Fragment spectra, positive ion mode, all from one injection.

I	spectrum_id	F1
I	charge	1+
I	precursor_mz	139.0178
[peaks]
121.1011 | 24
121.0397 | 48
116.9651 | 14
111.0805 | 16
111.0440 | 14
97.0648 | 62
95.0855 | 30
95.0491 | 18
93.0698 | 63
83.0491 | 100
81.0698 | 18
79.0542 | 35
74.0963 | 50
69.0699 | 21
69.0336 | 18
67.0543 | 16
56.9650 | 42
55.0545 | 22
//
Fragments with one fitting formula: 55.0545 C4H7+. tR 290 s.

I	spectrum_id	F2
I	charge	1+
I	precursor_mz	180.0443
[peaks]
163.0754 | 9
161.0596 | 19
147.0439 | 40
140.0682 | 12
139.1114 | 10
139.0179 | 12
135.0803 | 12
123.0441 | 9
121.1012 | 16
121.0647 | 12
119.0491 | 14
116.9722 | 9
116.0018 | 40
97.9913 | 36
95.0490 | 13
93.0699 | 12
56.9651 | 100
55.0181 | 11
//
Fragments with one fitting formula: 55.0181 C3H3O+. tR 294 s.

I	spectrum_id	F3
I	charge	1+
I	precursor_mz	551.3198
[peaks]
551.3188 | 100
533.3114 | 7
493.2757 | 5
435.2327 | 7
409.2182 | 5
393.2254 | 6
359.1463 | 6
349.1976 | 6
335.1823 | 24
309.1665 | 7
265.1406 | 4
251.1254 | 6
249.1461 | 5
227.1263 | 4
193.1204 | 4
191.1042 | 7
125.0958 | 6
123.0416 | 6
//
Ion formula probably C28H48NaO9+. (p = 0.57). tR 296 s.

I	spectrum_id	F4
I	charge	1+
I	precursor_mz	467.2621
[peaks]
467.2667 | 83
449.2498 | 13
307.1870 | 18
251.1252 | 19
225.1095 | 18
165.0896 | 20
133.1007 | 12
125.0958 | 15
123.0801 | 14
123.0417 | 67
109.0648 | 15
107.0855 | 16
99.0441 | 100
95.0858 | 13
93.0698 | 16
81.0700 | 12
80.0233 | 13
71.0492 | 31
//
Tentative formulas, best first: C23H40NaO8+ 0.25. Fragments with one fitting formula: 125.0958 C8H13O+, 123.0801 C8H11O+, 109.0648 C7H9O+, 107.0855 C8H11+, 99.0441 C5H7O2+, 95.0858 C7H11+, 93.0698 C7H9+, 71.0492 C4H7O+. tR 297 s.

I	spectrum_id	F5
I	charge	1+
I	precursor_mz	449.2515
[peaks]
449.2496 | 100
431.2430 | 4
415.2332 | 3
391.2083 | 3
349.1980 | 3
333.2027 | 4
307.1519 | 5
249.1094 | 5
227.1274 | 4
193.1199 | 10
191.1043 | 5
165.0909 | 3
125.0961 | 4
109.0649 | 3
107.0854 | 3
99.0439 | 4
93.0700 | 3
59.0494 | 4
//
Ion formula probably C23H38NaO7+. This scan alone may not settle the call. (p = 0.72). tR 298 s.

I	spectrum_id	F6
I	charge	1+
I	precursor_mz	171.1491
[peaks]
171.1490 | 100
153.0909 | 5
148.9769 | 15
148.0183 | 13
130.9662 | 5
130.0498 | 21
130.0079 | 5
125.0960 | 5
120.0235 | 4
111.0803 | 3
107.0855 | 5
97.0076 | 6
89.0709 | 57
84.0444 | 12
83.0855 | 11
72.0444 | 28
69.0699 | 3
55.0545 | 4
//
Likely formula C9H18N2O ([M+H]+, ion C9H19N2O+). (p = 0.90). tR 301 s.
Possible structures for C9H18N2O [M+H]+ (probability): 3-Cyclohexyl-1,1-dimethylurea, CN(C)C(=O)NC1CCCCC1, p=14%; something else, p=86%

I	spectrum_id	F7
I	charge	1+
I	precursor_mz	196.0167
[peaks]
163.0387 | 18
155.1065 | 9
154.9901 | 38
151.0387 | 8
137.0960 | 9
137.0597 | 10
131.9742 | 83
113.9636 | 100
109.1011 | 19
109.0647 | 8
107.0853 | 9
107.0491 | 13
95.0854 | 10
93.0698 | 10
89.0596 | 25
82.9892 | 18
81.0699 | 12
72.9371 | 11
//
Probably not a sample metabolite as such: iron adduct ion, FeC6H10N3O+. (p = 0.60). tR 301 s.

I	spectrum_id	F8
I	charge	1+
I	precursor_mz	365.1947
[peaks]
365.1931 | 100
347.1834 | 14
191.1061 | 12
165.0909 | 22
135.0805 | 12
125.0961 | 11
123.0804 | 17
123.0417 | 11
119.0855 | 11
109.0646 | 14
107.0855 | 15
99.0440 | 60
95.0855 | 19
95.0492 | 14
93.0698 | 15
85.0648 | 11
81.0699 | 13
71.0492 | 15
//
Tentative formulas, best first: C20H29O6+ 0.70. The first would be C20H28O6 as [M+H]+. Losses from the precursor: H2O to 347.1834. Fragments with one fitting formula: 165.0909 C10H13O2+, 123.0804 C8H11O+, 109.0646 C7H9O+, 107.0855 C8H11+, 99.0440 C5H7O2+, 95.0855 C7H11+, 93.0698 C7H9+, 71.0492 C4H7O+. tR 301 s.

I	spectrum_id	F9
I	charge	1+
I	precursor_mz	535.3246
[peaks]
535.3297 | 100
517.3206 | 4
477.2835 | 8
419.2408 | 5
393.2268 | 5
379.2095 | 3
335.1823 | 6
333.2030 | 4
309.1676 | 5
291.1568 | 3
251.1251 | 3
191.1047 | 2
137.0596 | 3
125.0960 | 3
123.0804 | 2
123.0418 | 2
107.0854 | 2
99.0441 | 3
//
Tentative formulas, best first: C28H48NaO8+ 0.09. Fragments with one fitting formula: 137.0596 C8H9O2+, 125.0960 C8H13O+, 123.0804 C8H11O+, 107.0854 C8H11+, 99.0441 C5H7O2+. tR 302 s.

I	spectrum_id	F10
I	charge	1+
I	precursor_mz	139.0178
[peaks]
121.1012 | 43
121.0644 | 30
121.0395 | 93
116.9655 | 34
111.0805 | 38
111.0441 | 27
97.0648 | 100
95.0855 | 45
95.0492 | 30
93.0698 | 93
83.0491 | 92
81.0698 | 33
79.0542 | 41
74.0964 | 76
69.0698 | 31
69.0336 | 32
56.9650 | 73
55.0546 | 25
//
Fragments with one fitting formula: 55.0546 C4H7+. tR 302 s.

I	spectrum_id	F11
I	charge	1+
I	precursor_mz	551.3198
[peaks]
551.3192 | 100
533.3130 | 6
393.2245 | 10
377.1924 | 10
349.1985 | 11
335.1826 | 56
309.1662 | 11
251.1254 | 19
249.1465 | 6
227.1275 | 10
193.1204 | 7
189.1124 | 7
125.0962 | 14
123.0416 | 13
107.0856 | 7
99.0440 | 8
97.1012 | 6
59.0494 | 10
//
Ion formula probably C28H48NaO9+. (p = 0.69). tR 307 s.

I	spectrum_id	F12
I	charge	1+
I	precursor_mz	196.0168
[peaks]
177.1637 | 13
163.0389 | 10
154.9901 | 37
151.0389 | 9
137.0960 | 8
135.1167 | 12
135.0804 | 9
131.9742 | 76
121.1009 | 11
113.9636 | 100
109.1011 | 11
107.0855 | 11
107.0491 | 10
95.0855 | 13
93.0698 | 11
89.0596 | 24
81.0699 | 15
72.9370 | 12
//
Probably not a sample metabolite as such: iron adduct ion, FeC6H10N3O+. (p = 0.60). tR 312 s.

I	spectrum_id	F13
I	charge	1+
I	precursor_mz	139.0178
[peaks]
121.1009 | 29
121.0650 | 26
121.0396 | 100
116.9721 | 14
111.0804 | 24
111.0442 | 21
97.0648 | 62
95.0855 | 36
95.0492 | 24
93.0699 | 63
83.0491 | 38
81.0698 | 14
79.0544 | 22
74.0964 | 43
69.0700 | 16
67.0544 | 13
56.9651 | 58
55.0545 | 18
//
Fragments with one fitting formula: 55.0545 C4H7+. tR 313 s.

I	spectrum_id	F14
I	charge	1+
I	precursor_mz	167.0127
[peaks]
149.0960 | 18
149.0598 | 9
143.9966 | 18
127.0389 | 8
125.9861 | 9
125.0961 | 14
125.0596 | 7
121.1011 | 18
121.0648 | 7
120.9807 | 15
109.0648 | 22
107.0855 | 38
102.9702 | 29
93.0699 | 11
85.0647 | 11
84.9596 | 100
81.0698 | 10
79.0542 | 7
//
Probably not a sample metabolite as such: calcium adduct ion, CaC5H7N2O2+. This scan alone may not settle the call. (p = 0.87). tR 313 s.

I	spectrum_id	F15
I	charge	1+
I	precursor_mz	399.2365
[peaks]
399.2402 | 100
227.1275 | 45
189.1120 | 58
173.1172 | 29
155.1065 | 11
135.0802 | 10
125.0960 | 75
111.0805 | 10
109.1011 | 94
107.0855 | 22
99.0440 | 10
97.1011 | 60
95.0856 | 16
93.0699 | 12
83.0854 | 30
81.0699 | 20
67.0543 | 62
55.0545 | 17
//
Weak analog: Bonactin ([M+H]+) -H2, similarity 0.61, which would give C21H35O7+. Tentative formulas, best first: C21H35O7+ 0.44. Fragments with one fitting formula: 173.1172 C9H17O3+, 125.0960 C8H13O+, 109.1011 C8H13+, 107.0855 C8H11+, 97.1011 C7H13+, 83.0854 C6H11+, 81.0699 C6H9+, 67.0543 C5H7+. tR 314 s.

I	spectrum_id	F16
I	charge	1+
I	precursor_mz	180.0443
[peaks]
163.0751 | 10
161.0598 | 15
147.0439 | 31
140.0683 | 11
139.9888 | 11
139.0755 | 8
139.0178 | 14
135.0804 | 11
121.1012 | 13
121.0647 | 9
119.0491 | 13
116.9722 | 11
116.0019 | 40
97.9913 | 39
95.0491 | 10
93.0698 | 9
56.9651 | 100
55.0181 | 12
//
Fragments with one fitting formula: 55.0181 C3H3O+. tR 315 s.

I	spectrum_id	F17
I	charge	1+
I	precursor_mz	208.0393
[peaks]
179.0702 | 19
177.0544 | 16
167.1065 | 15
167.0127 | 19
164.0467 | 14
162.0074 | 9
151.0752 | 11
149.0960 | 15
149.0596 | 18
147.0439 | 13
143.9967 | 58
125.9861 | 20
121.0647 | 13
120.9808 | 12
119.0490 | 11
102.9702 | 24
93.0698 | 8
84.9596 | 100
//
Probably not a sample metabolite as such: calcium adduct ion, CaC7H10N3O2+. This scan alone may not settle the call. (p = 0.79). tR 316 s.

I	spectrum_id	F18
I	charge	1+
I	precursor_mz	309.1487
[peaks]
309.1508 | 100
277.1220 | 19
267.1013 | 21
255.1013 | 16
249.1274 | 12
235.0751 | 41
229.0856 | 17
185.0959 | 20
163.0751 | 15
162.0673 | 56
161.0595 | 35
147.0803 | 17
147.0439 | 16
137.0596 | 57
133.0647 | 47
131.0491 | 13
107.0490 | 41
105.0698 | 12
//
Tentative formulas, best first: C20H21O3+ 0.89. Losses from the precursor: CH4O to 277.1220, C3H6 to 267.1013, C2H4O2 to 249.1274. Fragments with one fitting formula: 137.0596 C8H9O2+, 107.0490 C7H7O+, 105.0698 C8H9+. tR 318 s.

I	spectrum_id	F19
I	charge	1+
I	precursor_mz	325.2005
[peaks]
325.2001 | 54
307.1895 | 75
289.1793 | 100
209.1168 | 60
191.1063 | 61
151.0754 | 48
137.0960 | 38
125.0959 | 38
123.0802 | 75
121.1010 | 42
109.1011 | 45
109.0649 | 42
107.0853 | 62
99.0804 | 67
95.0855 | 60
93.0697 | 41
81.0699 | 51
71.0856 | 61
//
A weak lead: FA 18:4;O3, C18H28O5, [M+H]+. (p = 0.57). tR 318 s.

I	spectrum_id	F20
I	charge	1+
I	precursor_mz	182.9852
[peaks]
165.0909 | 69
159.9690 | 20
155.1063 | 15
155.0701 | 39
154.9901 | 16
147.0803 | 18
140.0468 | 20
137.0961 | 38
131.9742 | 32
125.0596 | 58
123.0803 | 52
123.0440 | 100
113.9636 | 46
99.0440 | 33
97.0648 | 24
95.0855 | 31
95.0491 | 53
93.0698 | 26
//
Probably not a sample metabolite as such: iron adduct ion, FeC5H7N2O2+. This scan alone may not settle the call. (p = 0.92). tR 319 s.

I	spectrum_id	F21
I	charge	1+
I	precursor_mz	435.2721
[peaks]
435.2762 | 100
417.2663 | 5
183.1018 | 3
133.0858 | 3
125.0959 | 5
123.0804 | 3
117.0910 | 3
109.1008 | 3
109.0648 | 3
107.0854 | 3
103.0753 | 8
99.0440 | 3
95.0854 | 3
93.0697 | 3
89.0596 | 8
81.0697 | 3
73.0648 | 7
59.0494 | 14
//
Ion formula probably C25H39O6+. This scan alone may not settle the call. (p = 0.81). tR 320 s.

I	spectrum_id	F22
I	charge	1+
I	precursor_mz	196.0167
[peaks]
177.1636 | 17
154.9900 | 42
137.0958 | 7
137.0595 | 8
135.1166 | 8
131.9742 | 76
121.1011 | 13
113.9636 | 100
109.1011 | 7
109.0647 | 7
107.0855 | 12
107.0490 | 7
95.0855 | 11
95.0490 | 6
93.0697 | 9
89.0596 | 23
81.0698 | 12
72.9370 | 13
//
Probably not a sample metabolite as such: iron adduct ion, FeC6H10N3O+. (p = 0.60). tR 323 s.

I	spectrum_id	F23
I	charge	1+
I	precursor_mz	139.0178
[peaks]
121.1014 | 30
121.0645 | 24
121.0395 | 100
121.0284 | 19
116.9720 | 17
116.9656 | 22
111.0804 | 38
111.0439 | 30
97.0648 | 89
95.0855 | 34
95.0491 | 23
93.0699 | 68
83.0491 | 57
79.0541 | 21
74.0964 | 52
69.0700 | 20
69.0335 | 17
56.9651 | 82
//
Not annotated. tR 324 s.

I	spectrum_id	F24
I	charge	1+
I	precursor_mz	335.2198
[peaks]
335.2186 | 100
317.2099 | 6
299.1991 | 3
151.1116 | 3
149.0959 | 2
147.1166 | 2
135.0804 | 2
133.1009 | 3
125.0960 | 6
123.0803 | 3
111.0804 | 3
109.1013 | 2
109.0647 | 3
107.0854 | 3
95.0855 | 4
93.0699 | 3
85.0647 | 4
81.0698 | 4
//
Losses from the precursor: H2O to 317.2099, 2 H2O to 299.1991. Fragments with one fitting formula: 151.1116 C10H15O+, 125.0960 C8H13O+, 111.0804 C7H11O+, 107.0854 C8H11+, 95.0855 C7H11+, 93.0699 C7H9+, 85.0647 C5H9O+, 81.0698 C6H9+. tR 325 s.

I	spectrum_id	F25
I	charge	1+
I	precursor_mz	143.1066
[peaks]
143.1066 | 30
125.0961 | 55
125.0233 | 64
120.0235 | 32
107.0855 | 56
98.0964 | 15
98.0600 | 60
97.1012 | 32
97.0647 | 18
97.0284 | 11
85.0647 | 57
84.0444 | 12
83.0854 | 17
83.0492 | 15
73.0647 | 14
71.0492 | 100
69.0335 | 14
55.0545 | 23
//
Losses from the precursor: H2O to 125.0961, 2 H2O to 107.0855, CH2O2 to 97.1012, C2H6O to 97.0647. Fragments with one fitting formula: 125.0961 C8H13O+, 98.0600 C5H8NO+, 97.1012 C7H13+, 97.0647 C6H9O+, 85.0647 C5H9O+, 83.0854 C6H11+, 71.0492 C4H7O+, 55.0545 C4H7+. tR 329 s.

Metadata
Source given for the study: built environment
Instrument: Q Exactive
Material: metal surface swab
Extract: 50% ethanol
Surface location: elevator_floorButton
Setting: office building
Method: C18 positive ESI Q Exactive Plus
Data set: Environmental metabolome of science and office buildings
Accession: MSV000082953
